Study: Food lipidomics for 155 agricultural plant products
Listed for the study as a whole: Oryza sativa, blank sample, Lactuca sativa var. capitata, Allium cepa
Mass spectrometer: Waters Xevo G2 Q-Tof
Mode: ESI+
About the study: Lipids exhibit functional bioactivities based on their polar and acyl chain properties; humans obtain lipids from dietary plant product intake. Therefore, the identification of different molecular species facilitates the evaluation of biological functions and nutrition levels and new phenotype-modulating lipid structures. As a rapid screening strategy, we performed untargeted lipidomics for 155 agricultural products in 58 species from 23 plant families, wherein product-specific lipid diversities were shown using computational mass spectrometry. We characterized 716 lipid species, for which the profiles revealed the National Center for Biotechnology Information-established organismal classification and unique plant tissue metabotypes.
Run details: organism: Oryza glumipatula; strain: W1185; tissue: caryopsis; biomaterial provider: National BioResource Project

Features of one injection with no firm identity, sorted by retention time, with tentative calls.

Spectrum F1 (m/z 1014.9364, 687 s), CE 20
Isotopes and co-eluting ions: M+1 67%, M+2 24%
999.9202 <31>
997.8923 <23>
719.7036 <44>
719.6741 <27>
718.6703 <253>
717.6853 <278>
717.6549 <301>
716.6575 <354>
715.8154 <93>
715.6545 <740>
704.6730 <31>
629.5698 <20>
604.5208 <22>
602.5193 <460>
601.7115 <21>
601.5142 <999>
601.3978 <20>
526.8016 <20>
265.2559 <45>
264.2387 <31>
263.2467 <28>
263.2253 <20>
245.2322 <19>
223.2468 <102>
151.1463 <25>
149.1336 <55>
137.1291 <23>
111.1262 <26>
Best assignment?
Ion formula C65H124NO6+; adduct and structure open. Likely class: Glycerolipids. A better scan would help confirm this. (p = 0.94).
Peak assignments: m/z 718.6703 C46H88NO4+; m/z 715.6545 C47H87O4+; m/z 601.5142 C39H69O4+; m/z 149.1336 C11H17+

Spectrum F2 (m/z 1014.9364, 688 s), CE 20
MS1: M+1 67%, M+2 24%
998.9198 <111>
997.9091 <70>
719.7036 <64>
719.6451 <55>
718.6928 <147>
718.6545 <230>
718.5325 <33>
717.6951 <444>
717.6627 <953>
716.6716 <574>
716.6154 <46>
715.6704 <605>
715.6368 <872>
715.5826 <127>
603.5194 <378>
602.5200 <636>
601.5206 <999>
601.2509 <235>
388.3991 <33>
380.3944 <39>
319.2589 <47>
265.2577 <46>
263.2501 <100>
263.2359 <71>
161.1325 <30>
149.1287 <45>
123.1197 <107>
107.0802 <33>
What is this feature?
Ion formula C65H124NO6+; adduct and structure open. Likely class: Glycerolipids. A better scan would help confirm this. (p = 0.97).
Peak assignments: m/z 997.9091 C65H121O6+ (NH3 lost); m/z 716.6716 C43H90NO6+; m/z 716.6154 C45H82NO5+; m/z 601.5206 C39H69O4+; m/z 263.2359 C18H31O+

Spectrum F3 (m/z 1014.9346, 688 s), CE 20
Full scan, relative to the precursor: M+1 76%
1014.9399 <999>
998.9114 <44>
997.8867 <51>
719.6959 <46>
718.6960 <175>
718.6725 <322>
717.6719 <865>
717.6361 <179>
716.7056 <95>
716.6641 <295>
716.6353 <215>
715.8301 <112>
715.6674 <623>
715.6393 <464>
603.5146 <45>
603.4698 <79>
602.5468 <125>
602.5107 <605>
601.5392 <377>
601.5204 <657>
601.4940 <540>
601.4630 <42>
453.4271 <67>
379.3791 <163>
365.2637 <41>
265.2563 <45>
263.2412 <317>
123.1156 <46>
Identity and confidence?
Tentative composition C65H124NO6+. (p = 0.69).
Peak assignments: m/z 1014.9399 precursor; m/z 998.9114 C64H120NO6+ (CH4 lost); m/z 719.6959 C47H91O4+; m/z 717.6719 C47H89O4+; m/z 717.6361 C46H85O5+; m/z 602.5107 C38H68NO4+; m/z 601.5392 C36H73O6+; m/z 601.5204 C39H69O4+; m/z 453.4271 C29H57O3+; m/z 123.1156 C9H15+

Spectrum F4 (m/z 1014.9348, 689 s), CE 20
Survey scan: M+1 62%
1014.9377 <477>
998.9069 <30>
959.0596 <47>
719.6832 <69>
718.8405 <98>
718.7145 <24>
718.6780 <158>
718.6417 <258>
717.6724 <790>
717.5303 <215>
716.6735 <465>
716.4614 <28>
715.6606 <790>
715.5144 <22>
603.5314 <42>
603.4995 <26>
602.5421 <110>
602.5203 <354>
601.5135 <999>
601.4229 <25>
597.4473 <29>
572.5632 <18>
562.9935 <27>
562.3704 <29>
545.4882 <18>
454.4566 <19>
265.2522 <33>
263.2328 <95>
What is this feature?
Ion formula C65H124NO6+; adduct and structure open. Likely class: Glycerolipids. (p = 0.98).
Peak assignments: m/z 1014.9377 precursor; m/z 717.6724 C47H89O4+; m/z 716.6735 C43H90NO6+; m/z 715.6606 C47H87O4+; m/z 603.5314 C39H71O4+

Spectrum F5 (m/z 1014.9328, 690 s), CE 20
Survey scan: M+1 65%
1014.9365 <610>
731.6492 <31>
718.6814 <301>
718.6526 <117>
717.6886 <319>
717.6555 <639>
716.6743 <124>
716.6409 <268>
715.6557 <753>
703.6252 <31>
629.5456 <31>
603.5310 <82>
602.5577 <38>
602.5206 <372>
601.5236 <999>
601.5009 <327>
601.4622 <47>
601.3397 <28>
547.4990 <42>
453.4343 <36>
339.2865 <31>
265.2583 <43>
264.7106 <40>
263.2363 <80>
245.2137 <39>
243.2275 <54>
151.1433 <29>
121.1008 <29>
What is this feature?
Tentative composition C65H124NO6+.
Peak assignments: m/z 1014.9365 precursor; m/z 716.6743 C43H90NO6+; m/z 715.6557 C47H87O4+; m/z 601.5236 C39H69O4+; m/z 263.2363 C18H31O+

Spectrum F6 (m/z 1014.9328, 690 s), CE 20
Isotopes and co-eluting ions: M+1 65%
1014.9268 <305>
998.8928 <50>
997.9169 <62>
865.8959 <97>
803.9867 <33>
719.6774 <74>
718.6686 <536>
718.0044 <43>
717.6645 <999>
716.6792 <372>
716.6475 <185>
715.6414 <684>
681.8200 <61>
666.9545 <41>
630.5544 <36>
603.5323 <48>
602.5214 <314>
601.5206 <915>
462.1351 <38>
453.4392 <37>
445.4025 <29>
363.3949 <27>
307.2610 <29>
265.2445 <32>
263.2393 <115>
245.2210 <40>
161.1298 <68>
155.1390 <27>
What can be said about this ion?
Ion formula C65H124NO6+; adduct and structure open. Likely class: Glycerolipids. A better scan would help confirm this. (p = 0.91).
Peak assignments: m/z 997.9169 C65H121O6+ (NH3 lost); m/z 865.8959 C57H117O4+; m/z 718.6686 C46H88NO4+; m/z 716.6792 C43H90NO6+; m/z 603.5323 C39H71O4+; m/z 601.5206 C39H69O4+

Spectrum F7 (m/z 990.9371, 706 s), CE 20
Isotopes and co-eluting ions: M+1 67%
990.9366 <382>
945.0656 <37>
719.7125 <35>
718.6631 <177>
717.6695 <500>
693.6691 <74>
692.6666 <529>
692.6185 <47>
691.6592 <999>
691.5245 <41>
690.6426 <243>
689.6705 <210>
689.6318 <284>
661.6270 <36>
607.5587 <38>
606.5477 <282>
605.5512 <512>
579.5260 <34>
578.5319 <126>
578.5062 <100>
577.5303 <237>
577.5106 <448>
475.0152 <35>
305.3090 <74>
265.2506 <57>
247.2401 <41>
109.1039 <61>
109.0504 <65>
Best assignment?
Ion formula C63H124NO6+; adduct and structure open. Likely class: Glycerolipids. A better scan would help confirm this. (p = 0.96).
Peak assignments: m/z 990.9366 precursor; m/z 692.6185 C43H82NO5+; m/z 691.6592 C45H87O4+; m/z 690.6426 C44H84NO4+; m/z 606.5477 C38H72NO4+; m/z 605.5512 C39H73O4+; m/z 265.2506 C18H33O+; m/z 247.2401 C18H31+; m/z 109.0504 C3H9O4+

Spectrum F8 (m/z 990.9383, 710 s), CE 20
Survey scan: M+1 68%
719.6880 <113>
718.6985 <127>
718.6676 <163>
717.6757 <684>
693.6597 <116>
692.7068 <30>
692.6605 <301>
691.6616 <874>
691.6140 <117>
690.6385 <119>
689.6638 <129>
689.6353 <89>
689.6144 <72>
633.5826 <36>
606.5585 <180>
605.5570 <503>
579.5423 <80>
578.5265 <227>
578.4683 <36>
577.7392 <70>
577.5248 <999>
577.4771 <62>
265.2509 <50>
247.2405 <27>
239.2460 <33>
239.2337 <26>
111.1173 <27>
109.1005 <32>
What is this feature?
Ion formula C63H124NO6+; adduct and structure open. Likely class: Glycerolipids. (p = 0.99).
Peak assignments: m/z 719.6880 C47H91O4+; m/z 718.6676 C46H88NO4+; m/z 717.6757 C47H89O4+; m/z 692.6605 C44H86NO4+; m/z 691.6616 C45H87O4+; m/z 690.6385 C44H84NO4+; m/z 265.2509 C18H33O+
